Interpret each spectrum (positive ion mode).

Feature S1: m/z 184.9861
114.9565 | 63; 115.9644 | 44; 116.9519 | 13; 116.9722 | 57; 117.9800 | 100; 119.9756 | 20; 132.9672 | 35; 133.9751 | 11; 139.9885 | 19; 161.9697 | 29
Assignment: Likely inorganic or metal-containing ion. A better scan would help confirm this. (p = 0.78). Elutes at 6.2 min.

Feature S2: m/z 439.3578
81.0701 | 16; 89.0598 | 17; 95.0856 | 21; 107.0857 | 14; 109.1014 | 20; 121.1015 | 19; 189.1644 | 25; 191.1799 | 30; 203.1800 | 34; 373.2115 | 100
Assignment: The ion is C30H47O2+. (p = 1.00). Elutes at 6.5 min.
Peaks: 81.0701 C6H9+; 95.0856 C7H11+; 107.0857 C8H11+; 109.1014 C8H13+; 121.1015 C9H13+; 189.1644 C14H21+; 191.1799 C14H23+; 203.1800 C15H23+

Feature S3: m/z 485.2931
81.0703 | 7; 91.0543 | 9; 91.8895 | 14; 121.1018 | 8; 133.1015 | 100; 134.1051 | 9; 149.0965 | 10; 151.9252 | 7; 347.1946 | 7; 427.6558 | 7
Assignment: Low-mass fragments fit 149.0965 C10H13O+, 133.1015 C10H13+, 121.1018 C9H13+, 91.0543 C7H7+, 81.0703 C6H9+. No formula scored well. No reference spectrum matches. Elutes at 6.3 min.

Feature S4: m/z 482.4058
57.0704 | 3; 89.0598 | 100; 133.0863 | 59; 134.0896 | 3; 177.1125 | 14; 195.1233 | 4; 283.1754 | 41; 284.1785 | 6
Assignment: Likely formula C25H52O7 ([M+NH4]+, ion C25H56NO7+). (p = 0.88). Elutes at 6.3 min.
Possible structures for C25H52O7 [M+NH4]+ (probability): CCCCCCCCCCCCCOCCOCCOCCOCCOCCOCCO 0.27; CCCCCCCCCCCC(C)OCCOCCOCCOCCOCCOCCO (in silico) 0.08; not listed 0.65
Peaks: 195.1233 C8H19O5+; 283.1754 C12H27O7+

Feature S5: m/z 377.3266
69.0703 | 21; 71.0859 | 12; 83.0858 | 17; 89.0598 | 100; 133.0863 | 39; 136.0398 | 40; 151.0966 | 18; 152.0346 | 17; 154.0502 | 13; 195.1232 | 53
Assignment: Ion formula probably C21H45O5+. (p = 0.77). Elutes at 6.3 min.
Possible structures for C21H44O5 [M+H]+ (probability): 2-[2-[2-(2-tridecoxyethoxy)ethoxy]ethoxy]ethanol, CCCCCCCCCCCCCOCCOCCOCCOCCO 0.14; 2-[2-[2-(2-tridecan-7-yloxyethoxy)ethoxy]ethoxy]ethanol, CCCCCCC(CCCCCC)OCCOCCOCCOCCO 0.08; 2-[2-[2-(2-tridecan-6-yloxyethoxy)ethoxy]ethoxy]ethanol, CCCCCCCC(CCCCC)OCCOCCOCCOCCO 0.05; 2-[2-[2-(2-tridecan-5-yloxyethoxy)ethoxy]ethoxy]ethanol, CCCCCCCCC(CCCC)OCCOCCOCCOCCO 0.05; not listed 0.68
Peaks: 69.0703 C5H9+; 71.0859 C5H11+; 83.0858 C6H11+; 151.0966 C6H15O4+; 195.1232 C8H19O5+

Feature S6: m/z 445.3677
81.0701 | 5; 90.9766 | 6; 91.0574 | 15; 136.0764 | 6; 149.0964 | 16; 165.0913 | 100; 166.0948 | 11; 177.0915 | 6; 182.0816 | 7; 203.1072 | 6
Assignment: Likely formula C29H48O3 ([M+H]+, ion C29H49O3+). (p = 0.82). Elutes at 6.4 min.
Peaks: 81.0701 C6H9+; 149.0964 C10H13O+; 165.0913 C10H13O2+; 177.0915 C11H13O2+; 203.1072 C13H15O2+

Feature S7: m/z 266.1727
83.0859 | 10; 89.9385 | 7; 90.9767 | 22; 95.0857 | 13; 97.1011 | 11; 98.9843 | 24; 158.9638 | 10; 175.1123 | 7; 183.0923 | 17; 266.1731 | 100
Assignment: The ion is C13H25NNaO3+. Another ion of the same compound would help confirm this. Elutes at 6.4 min.

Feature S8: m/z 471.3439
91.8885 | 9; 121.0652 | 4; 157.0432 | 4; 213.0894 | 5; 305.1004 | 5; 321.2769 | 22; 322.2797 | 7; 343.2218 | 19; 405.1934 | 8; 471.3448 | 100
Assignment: Low-mass fragments fit 121.0652 C8H9O+. No formula scored well. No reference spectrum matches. Elutes at 6.1 min.

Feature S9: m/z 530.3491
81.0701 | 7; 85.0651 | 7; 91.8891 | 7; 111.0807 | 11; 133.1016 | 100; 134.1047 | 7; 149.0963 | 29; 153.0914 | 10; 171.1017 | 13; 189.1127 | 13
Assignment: Likely formula C31H44O6 ([M+NH4]+, ion C31H48NO6+). (p = 0.87). Elutes at 6.3 min.
Peaks: 81.0701 C6H9+; 85.0651 C5H9O+; 111.0807 C7H11O+; 133.1016 C10H13+; 149.0963 C10H13O+; 153.0914 C9H13O2+; 171.1017 C9H15O3+; 189.1127 C9H17O4+

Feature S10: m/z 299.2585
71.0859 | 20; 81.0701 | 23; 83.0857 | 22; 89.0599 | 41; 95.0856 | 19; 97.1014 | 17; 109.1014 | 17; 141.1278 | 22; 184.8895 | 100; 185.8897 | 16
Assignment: The ion is C18H35O3+. (p = 1.00). Elutes at 6.5 min.
Peaks: 71.0859 C5H11+; 81.0701 C6H9+; 83.0857 C6H11+; 95.0856 C7H11+; 97.1014 C7H13+; 109.1014 C8H13+; 141.1278 C9H17O+

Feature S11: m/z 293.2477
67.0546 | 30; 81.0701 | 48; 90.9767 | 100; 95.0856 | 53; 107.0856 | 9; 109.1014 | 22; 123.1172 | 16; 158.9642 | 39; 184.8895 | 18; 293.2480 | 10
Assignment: The ion is C19H33O2+. (p = 1.00). Elutes at 6.2 min.
Peaks: 67.0546 C5H7+; 81.0701 C6H9+; 95.0856 C7H11+; 107.0856 C8H11+; 109.1014 C8H13+; 123.1172 C9H15+; 293.2480 precursor

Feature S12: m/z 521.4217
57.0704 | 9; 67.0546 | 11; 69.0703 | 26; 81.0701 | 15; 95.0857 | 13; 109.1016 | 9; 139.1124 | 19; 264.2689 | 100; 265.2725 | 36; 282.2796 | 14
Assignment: Low-mass fragments fit 139.1124 C9H15O+, 109.1016 C8H13+, 95.0857 C7H11+, 81.0701 C6H9+, 69.0703 C5H9+, 67.0546 C5H7+, 57.0704 C4H9+. No formula scored well. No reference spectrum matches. Elutes at 6.4 min.

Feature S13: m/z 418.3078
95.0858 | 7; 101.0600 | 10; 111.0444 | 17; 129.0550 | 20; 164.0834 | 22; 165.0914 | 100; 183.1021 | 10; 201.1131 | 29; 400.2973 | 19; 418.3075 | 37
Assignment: Mass differences fit H2O to 400.2973. Low-mass fragments fit 165.0914 C10H13O2+, 129.0550 C6H9O3+, 111.0444 C6H7O2+, 101.0600 C5H9O2+, 95.0858 C7H11+. Formula candidates: C22H45NO4P+ (80% of fragment height); C24H40N3O3+ (72% of fragment height). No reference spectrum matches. Elutes at 6.5 min.

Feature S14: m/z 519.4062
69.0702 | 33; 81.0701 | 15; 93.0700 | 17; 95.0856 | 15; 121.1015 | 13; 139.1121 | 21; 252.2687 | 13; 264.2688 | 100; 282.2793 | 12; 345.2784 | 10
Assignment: Ion formula probably C32H55O5+. A better scan would help confirm this. Some main peaks are unassigned, so the spectrum may be mixed. Elutes at 6.1 min.

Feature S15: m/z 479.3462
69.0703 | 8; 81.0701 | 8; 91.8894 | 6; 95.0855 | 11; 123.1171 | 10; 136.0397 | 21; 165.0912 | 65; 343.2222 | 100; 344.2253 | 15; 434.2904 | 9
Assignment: Low-mass fragments fit 123.1171 C9H15+, 95.0855 C7H11+, 81.0701 C6H9+, 69.0703 C5H9+. No formula scored well. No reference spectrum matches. Elutes at 6.1 min.

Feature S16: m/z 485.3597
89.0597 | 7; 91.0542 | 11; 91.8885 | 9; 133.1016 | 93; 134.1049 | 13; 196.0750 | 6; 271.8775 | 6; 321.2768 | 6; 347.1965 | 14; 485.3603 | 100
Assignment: Likely formula C29H50O4 ([M+Na]+, ion C29H50NaO4+). Another ion of the same compound would help confirm this. (p = 0.72). Elutes at 6.3 min.
Peaks: 91.0542 C7H7+; 133.1016 C10H13+; 321.2768 C19H38NaO2+; 485.3603 precursor

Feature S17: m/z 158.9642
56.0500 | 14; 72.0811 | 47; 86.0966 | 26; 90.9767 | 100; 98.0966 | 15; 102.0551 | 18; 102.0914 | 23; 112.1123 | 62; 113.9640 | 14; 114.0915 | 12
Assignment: No formula scored well. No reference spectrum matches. Elutes at 6.2 min.

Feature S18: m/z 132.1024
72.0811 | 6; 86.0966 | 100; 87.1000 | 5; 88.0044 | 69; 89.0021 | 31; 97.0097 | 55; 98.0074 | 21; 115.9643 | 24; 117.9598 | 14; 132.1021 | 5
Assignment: Likely formula C6H13NO2 ([M+H]+, ion C6H14NO2+). Some main peaks are unassigned, so the spectrum may be mixed. Elutes at 6.3 min.

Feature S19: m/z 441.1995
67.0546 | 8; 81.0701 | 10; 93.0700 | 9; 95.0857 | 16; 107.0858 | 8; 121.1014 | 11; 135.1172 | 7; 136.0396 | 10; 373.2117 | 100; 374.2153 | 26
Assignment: Low-mass fragments fit 135.1172 C10H15+, 121.1014 C9H13+, 107.0858 C8H11+, 95.0857 C7H11+, 93.0700 C7H9+, 81.0701 C6H9+, 67.0546 C5H7+. No formula scored well. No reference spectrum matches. Elutes at 6.5 min.

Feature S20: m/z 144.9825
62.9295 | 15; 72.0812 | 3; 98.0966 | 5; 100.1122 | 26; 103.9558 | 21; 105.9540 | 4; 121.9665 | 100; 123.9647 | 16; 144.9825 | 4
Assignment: Likely inorganic or metal-containing ion. (p = 0.80). Elutes at 6.4 min.

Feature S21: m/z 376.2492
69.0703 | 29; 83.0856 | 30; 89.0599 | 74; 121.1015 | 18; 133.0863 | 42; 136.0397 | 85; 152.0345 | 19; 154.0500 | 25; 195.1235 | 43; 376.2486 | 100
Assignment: Low-mass fragments fit 154.0500 C7H8NO3+, 133.0863 C6H13O3+, 121.1015 C9H13+, 89.0599 C4H9O2+, 83.0856 C6H11+, 69.0703 C5H9+. No formula scored well. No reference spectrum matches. Elutes at 6.3 min.

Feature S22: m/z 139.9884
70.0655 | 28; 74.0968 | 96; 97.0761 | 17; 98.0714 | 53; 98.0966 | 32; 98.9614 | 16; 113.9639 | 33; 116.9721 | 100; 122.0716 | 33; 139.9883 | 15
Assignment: Likely inorganic or metal-containing ion. A better scan would help confirm this. (p = 0.78). Elutes at 6.5 min.

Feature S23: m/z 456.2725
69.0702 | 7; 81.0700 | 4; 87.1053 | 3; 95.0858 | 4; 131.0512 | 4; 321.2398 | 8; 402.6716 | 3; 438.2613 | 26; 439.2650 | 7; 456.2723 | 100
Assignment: Ion formula probably C25H39NNaO5+. A better scan would help confirm this. (p = 0.71). Elutes at 6.1 min.
Peaks: 69.0702 C5H9+; 81.0700 C6H9+; 95.0858 C7H11+; 321.2398 C18H34NaO3+; 438.2613 C25H37NNaO4+; 456.2723 precursor

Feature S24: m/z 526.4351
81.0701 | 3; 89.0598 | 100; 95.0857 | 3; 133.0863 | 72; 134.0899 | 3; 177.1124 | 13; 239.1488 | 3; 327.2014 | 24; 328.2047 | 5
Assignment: Low-mass fragments fit 133.0863 C6H13O3+, 89.0598 C4H9O2+. No formula scored well. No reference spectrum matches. Elutes at 6.2 min.

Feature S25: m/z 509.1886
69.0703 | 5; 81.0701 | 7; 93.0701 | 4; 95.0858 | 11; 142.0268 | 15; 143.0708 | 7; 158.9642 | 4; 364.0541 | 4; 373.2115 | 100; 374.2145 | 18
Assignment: Low-mass fragments fit 143.0708 C7H11O3+, 95.0858 C7H11+, 81.0701 C6H9+, 69.0703 C5H9+. No formula scored well. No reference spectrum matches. Elutes at 6.5 min.

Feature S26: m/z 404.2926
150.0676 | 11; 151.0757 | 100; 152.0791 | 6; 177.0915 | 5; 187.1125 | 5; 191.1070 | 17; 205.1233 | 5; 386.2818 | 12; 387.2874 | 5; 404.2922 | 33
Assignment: Mass differences fit H2O to 386.2818. Formula candidates: C21H43NO4P+ (77% of fragment height); C23H38N3O3+ (78% of fragment height). Top candidate: [M+H]+ of C21H42NO4P. Under C21H43NO4P+: main product ions: 386.2818 C21H41NO3P+, 187.1125 C13H15O+. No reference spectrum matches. Elutes at 6.2 min.

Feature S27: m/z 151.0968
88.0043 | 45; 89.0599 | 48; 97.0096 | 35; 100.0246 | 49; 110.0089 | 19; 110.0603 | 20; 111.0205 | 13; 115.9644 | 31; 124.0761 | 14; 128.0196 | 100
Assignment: The ion is C6H15O4+. May be an in-source fragment. Some main peaks are unassigned, so the spectrum may be mixed. Elutes at 6.3 min.

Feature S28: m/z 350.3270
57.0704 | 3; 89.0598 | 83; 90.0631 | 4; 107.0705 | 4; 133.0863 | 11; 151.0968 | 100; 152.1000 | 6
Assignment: [M+NH4]+ of C19H40O4; a weak lead is 2-[2-(2-tridecoxyethoxy)ethoxy]ethanol, CCCCCCCCCCCCCOCCOCCOCCO or something close to it. (p = 0.50). Elutes at 6.3 min.
Possible structures for C19H40O4 [M+NH4]+ (probability): 2-[2-(2-tridecoxyethoxy)ethoxy]ethanol, CCCCCCCCCCCCCOCCOCCOCCO 0.50; 2-[2-(2-tridecan-2-yloxyethoxy)ethoxy]ethanol, CCCCCCCCCCCC(C)OCCOCCOCCO 0.09; not listed 0.41
Peaks: 107.0705 C4H11O3+; 151.0968 C6H15O4+

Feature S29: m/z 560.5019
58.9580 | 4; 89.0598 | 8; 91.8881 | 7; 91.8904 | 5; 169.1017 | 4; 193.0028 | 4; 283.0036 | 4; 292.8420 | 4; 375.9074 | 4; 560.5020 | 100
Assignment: The ion is C34H67NNaO3+. Another ion of the same compound would help confirm this. Elutes at 6.6 min.

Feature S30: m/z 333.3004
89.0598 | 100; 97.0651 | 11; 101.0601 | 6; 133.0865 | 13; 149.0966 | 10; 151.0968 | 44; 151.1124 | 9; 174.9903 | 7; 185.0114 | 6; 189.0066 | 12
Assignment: [M+H]+ of C19H40O4; a weak lead is 2-[2-(2-tridecoxyethoxy)ethoxy]ethanol, CCCCCCCCCCCCCOCCOCCOCCO or something close to it. (p = 0.61). Elutes at 6.3 min.
Possible structures for C19H40O4 [M+H]+ (probability): 2-[2-(2-tridecoxyethoxy)ethoxy]ethanol, CCCCCCCCCCCCCOCCOCCOCCO 0.61; not listed 0.39
Peaks: 97.0651 C6H9O+; 101.0601 C5H9O2+; 151.0968 C6H15O4+; 151.1124 C10H15O+

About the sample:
Species: Homo sapiens
MS platform: Q Exactive
Preparation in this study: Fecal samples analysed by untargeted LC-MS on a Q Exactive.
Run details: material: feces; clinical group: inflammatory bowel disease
Study: IBD Stool Samples Metabolomics
Tags: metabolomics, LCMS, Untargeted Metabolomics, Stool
